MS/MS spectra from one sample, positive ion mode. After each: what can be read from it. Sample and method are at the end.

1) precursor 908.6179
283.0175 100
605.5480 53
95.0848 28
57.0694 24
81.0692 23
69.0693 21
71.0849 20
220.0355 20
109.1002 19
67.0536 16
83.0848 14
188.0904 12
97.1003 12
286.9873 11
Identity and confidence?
Likely formula C47H90NO13P ([M+H]+, ion C47H91NO13P+). Likely class: Glycerophospholipids. RT 15.7 min.
Chance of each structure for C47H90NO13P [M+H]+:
20% CCCCCCCCC=CCCCCCCCC(=O)OC(COC(=O)CCCCCCCCCCCCCCCCC)COP(=O)(O)OCCNCC1(O)OCC(O)C(O)C1O (in silico)
80% other
Annotated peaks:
57.0694 C4H9+
67.0536 C5H7+
69.0693 C5H9+
71.0849 C5H11+
81.0692 C6H9+
83.0848 C6H11+
95.0848 C7H11+
97.1003 C7H13+
109.1002 C8H13+
188.0904 C8H14NO4+
220.0355 C7H11NO5P+
605.5480 C39H73O4+

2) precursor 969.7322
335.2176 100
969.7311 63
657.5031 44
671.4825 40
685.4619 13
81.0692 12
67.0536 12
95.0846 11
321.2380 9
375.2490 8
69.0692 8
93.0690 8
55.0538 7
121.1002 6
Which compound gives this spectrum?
Best ion formula, uncertain: C57H102NaO10+. RT 15.7 min.
Annotated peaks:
55.0538 C4H7+
67.0536 C5H7+
69.0692 C5H9+
81.0692 C6H9+
93.0690 C7H9+
95.0846 C7H11+
121.1002 C9H13+
321.2380 C18H34NaO3+
685.4619 C39H66NaO8+
969.7311 C57H102NaO10+ precursor

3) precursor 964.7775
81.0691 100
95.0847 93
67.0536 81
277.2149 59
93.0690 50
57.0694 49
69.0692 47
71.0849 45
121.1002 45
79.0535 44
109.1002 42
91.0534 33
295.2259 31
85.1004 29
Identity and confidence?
Best ion formula, uncertain: C57H106NO10+. RT 15.7 min.
Annotated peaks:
57.0694 C4H9+
67.0536 C5H7+
69.0692 C5H9+
71.0849 C5H11+
79.0535 C6H7+
81.0691 C6H9+
85.1004 C6H13+
91.0534 C7H7+
93.0690 C7H9+
95.0847 C7H11+
109.1002 C8H13+
121.1002 C9H13+
277.2149 C18H29O2+
295.2259 C18H31O3+

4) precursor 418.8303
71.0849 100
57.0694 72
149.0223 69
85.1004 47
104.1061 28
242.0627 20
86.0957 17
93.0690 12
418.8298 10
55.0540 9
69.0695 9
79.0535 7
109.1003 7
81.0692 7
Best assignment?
Small ions: 109.1003 C8H13+, 104.1061 C5H14NO+, 93.0690 C7H9+, 86.0957 C5H12N+, 85.1004 C6H13+, 81.0692 C6H9+, 79.0535 C6H7+, 71.0849 C5H11+, 69.0695 C5H9+, 57.0694 C4H9+, 55.0540 C4H7+. Possible markers: 104.1061 (choline), 86.0957 (leucine or isoleucine immonium). RT 15.8 min.

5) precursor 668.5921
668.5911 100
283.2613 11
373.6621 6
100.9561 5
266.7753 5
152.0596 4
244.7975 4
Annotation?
Likely inorganic or metal-containing ion. RT 15.8 min.

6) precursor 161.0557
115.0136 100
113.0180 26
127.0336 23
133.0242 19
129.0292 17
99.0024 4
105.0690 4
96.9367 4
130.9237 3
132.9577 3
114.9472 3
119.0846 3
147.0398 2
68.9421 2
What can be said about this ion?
Losses from the precursor: C2H4 to 133.0242, CH4O to 129.0292, C2H6O to 115.0136. RT 15.9 min.

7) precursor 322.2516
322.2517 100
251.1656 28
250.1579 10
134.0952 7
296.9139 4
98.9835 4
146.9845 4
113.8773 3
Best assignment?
Formula candidates: C23H32N+ 0.82. Assuming C23H32N+: assigned ions: 250.1579 C18H20N+, 134.0952 C9H12N+. RT 15.9 min.

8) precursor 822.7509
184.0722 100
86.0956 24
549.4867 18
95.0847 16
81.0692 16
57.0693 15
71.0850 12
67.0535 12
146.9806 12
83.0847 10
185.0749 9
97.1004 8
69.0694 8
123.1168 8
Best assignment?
Small ions: 97.1004 C7H13+, 95.0847 C7H11+, 86.0956 C5H12N+, 83.0847 C6H11+, 81.0692 C6H9+, 71.0850 C5H11+, 69.0694 C5H9+, 67.0535 C5H7+, 57.0693 C4H9+. RT 15.9 min.

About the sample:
Acquired on: Orbitrap Fusion Lumos
This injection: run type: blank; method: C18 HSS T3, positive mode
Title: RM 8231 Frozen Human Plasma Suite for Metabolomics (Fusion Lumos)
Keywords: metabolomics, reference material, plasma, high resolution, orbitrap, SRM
